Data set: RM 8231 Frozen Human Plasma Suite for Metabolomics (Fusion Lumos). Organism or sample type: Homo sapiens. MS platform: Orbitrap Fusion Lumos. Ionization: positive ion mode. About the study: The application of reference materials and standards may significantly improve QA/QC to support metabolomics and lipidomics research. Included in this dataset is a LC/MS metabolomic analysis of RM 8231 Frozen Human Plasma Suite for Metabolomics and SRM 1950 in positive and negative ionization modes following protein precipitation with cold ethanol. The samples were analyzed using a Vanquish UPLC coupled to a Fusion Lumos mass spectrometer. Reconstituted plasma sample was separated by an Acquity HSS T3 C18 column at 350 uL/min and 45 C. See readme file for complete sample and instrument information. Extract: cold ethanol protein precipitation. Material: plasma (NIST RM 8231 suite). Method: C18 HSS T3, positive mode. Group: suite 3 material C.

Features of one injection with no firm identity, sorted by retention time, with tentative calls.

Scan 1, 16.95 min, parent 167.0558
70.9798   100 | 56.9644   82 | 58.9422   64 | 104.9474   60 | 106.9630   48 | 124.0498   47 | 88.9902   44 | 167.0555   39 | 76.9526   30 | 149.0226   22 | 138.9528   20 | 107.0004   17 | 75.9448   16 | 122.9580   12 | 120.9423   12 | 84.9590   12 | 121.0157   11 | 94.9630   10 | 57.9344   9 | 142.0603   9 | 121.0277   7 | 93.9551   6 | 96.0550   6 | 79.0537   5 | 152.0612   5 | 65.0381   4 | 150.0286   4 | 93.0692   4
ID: Likely formula C6H6N4O2 ([M+H]+, ion C6H7N4O2+). Much of the strong signal is not assigned to this ion.

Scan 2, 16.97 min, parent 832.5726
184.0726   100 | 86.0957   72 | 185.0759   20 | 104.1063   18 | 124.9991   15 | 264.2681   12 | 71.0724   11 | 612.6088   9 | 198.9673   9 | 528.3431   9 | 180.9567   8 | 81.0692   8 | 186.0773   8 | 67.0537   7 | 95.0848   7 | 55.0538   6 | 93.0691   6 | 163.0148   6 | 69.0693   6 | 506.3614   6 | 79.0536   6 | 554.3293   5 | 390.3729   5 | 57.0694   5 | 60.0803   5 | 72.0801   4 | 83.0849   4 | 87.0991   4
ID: Ion formula probably C48H81NO8P+. The selected precursor is its M+2 isotope peak. Estimated probability 0.66.

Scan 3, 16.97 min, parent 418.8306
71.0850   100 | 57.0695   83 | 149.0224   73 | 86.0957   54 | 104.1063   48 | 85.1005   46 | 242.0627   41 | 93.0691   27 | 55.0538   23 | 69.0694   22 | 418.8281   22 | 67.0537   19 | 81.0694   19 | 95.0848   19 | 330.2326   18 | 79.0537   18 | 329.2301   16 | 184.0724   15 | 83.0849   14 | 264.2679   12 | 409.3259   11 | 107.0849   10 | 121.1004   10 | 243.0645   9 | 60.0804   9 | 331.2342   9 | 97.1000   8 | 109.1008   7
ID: Low-mass fragments fit 121.1004 C9H13+, 109.1008 C8H13+, 107.0849 C8H11+, 104.1063 C5H14NO+, 95.0848 C7H11+, 93.0691 C7H9+, 86.0957 C5H12N+, 85.1005 C6H13+, 83.0849 C6H11+, 81.0694 C6H9+, 79.0537 C6H7+, 71.0850 C5H11+, 69.0694 C5H9+, 67.0537 C5H7+, 60.0804 C3H10N+, 57.0695 C4H9+, 55.0538 C4H7+. Commonly read as 104.1063 (choline), though other structures fit.

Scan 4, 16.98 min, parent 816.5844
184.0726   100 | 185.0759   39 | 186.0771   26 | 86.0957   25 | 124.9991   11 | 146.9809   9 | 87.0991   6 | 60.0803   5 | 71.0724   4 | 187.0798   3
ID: Ion formula probably C46H84NNaO7P+. Estimated probability 0.57.
Fragment ions: 146.9809: C2H5NaO4P+; 86.0957: C5H12N+; 60.0803: C3H10N+

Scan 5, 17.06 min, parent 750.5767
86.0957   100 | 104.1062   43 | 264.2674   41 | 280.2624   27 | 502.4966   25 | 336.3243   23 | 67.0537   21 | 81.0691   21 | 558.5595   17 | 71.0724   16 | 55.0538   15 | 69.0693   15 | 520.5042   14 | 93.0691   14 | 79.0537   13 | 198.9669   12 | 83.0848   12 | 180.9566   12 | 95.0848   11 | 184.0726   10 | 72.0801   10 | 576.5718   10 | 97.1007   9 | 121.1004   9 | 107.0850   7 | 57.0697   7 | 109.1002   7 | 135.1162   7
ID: Ion formula probably C44H81NO6P+. This ion alone may not settle the call. Estimated probability 0.52.
Fragment ions: 520.5042: C34H66NO2+; 336.3243: C22H42NO+; 280.2624: C18H34NO+; 264.2674: C18H34N+; 184.0726: C5H15NO4P+; 135.1162: C10H15+; 121.1004: C9H13+; 109.1002: C8H13+; 107.0850: C8H11+; 104.1062: C5H14NO+; 97.1007: C7H13+; 95.0848: C7H11+; 93.0691: C7H9+; 86.0957: C5H12N+; 83.0848: C6H11+; 81.0691: C6H9+; 79.0537: C6H7+; 72.0801: C4H10N+; 69.0693: C5H9+; 67.0537: C5H7+; 57.0697: C4H9+; 55.0538: C4H7+

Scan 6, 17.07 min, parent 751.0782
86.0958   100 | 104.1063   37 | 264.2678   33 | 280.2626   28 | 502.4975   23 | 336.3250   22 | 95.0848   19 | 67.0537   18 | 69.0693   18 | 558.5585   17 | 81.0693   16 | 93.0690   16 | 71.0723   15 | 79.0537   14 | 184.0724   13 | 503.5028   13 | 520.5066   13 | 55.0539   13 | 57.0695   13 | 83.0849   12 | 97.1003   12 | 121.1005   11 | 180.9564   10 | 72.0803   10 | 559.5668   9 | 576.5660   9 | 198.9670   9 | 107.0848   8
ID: Low-mass fragments fit 121.1005 C9H13+, 107.0848 C8H11+, 104.1063 C5H14NO+, 97.1003 C7H13+, 95.0848 C7H11+, 93.0690 C7H9+, 86.0958 C5H12N+, 83.0849 C6H11+, 81.0693 C6H9+, 79.0537 C6H7+, 72.0803 C4H10N+, 69.0693 C5H9+, 67.0537 C5H7+, 57.0695 C4H9+, 55.0539 C4H7+. Commonly read as 104.1063 (choline), though other structures fit.

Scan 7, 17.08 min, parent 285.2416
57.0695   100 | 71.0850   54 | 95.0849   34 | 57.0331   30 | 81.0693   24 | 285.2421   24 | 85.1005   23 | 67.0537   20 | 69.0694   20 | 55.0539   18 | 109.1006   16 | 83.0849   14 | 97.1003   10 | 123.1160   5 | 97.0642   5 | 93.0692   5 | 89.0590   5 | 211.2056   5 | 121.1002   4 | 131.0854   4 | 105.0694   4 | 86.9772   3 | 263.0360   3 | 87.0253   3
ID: Likely formula C17H34O4 ([M+H-H2O]+, ion C17H33O3+). Estimated probability 0.85.
Fragment ions: 285.2421: C17H33O3+ precursor; 123.1160: C9H15+; 121.1002: C9H13+; 109.1006: C8H13+; 97.1003: C7H13+; 97.0642: C6H9O+; 95.0849: C7H11+; 93.0692: C7H9+; 85.1005: C6H13+; 83.0849: C6H11+; 81.0693: C6H9+; 71.0850: C5H11+; 69.0694: C5H9+; 67.0537: C5H7+; 57.0695: C4H9+; 57.0331: C3H5O+; 55.0539: C4H7+

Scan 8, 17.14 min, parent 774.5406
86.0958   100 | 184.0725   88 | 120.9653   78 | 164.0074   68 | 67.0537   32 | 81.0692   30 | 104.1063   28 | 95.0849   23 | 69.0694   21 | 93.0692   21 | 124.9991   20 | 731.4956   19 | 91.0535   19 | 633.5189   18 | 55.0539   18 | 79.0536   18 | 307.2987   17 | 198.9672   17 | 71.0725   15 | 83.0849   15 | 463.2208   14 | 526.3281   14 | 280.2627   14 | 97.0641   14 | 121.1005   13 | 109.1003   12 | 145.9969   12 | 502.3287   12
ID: Ion formula probably C43H78NNaO7P+. Estimated probability 0.59.
Fragment ions: 731.4956: C41H73NaO7P+; 164.0074: C2H8NNaO4P+; 145.9969: C2H6NNaO3P+; 121.1005: C9H13+; 109.1003: C8H13+; 104.1063: C5H14NO+; 97.0641: C6H9O+; 95.0849: C7H11+; 93.0692: C7H9+; 91.0535: C7H7+; 86.0958: C5H12N+; 83.0849: C6H11+; 81.0692: C6H9+; 79.0536: C6H7+; 69.0694: C5H9+; 67.0537: C5H7+; 55.0539: C4H7+

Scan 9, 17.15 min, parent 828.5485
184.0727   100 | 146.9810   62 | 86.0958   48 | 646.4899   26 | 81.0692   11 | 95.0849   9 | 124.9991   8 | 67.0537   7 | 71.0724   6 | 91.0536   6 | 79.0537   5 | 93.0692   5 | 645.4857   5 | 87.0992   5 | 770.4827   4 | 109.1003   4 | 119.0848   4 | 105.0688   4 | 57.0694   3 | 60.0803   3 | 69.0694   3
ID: Ion formula probably C46H80NNaO8P+. Estimated probability 0.75.
Fragment ions: 146.9810: C2H5NaO4P+; 119.0848: C9H11+; 109.1003: C8H13+; 95.0849: C7H11+; 93.0692: C7H9+; 91.0536: C7H7+; 86.0958: C5H12N+; 81.0692: C6H9+; 79.0537: C6H7+; 67.0537: C5H7+

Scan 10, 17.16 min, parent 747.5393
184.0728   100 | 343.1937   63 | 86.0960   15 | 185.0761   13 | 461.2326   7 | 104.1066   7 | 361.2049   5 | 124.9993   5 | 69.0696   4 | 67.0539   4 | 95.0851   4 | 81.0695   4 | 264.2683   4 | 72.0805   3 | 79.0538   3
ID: Low-mass fragments fit 104.1066 C5H14NO+, 86.0960 C5H12N+.

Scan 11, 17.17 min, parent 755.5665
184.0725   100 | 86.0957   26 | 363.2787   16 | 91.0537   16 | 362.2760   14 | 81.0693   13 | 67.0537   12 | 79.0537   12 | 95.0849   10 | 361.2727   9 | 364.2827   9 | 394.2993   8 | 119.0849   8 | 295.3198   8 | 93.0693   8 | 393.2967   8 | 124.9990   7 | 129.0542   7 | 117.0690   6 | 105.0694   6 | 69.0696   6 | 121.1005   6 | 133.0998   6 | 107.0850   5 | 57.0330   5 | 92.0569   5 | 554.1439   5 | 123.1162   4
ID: Formula candidates: C42H80N2O7P+ 0.34. Low-mass fragments fit 133.0998 C10H13+, 129.0542 C6H9O3+, 121.1005 C9H13+, 119.0849 C9H11+, 117.0690 C9H9+, 107.0850 C8H11+, 105.0694 C8H9+, 95.0849 C7H11+, 93.0693 C7H9+, 91.0537 C7H7+, 86.0957 C5H12N+, 81.0693 C6H9+, 79.0537 C6H7+, 69.0696 C5H9+, 67.0537 C5H7+, 57.0330 C3H5O+. Commonly read as 91.0537 (benzyl or tropylium), though other structures fit.

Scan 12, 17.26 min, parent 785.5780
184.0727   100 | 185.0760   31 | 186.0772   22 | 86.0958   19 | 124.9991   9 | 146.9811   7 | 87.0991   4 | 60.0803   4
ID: Ion formula probably C43H82N2O8P+.
Fragment ions: 184.0727: C5H15NO4P+; 124.9991: C2H6O4P+; 86.0958: C5H12N+

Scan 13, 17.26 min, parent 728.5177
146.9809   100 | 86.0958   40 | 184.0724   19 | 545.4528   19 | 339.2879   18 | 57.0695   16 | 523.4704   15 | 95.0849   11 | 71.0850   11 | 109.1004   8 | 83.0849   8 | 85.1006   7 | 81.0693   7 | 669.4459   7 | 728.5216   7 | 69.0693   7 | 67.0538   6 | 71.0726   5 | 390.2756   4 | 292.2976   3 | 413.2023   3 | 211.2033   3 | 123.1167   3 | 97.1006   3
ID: Likely formula C38H76NO8P ([M+Na]+, ion C38H76NNaO8P+). Estimated probability 0.91.
Fragment ions: 728.5216: C38H76NNaO8P+ precursor; 545.4528: C35H61O4+; 339.2879: C21H39O3+; 146.9809: C2H5NaO4P+; 109.1004: C8H13+; 95.0849: C7H11+; 86.0958: C5H12N+; 85.1006: C6H13+; 83.0849: C6H11+; 81.0693: C6H9+; 71.0850: C5H11+; 69.0693: C5H9+; 67.0538: C5H7+; 57.0695: C4H9+

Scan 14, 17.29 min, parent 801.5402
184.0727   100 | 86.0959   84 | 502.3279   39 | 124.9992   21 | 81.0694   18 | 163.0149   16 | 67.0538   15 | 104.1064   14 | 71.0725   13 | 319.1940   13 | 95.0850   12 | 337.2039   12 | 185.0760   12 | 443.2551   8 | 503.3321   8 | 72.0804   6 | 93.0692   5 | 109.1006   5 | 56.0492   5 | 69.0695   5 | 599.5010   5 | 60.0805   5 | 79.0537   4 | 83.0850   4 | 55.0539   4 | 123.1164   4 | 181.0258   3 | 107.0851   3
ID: Low-mass fragments fit 104.1064 C5H14NO+, 95.0850 C7H11+, 86.0959 C5H12N+, 81.0694 C6H9+, 72.0804 C4H10N+, 67.0538 C5H7+.

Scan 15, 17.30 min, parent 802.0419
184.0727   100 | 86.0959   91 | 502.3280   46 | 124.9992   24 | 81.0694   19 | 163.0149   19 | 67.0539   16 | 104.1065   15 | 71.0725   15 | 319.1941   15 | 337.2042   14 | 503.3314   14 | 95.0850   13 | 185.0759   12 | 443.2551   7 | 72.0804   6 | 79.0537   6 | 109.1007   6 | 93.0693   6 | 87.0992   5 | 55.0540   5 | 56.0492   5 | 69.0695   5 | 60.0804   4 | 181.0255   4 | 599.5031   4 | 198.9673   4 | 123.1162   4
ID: Low-mass fragments fit 109.1007 C8H13+, 104.1065 C5H14NO+, 95.0850 C7H11+, 93.0693 C7H9+, 86.0959 C5H12N+, 81.0694 C6H9+, 79.0537 C6H7+, 72.0804 C4H10N+, 67.0539 C5H7+, 55.0540 C4H7+.
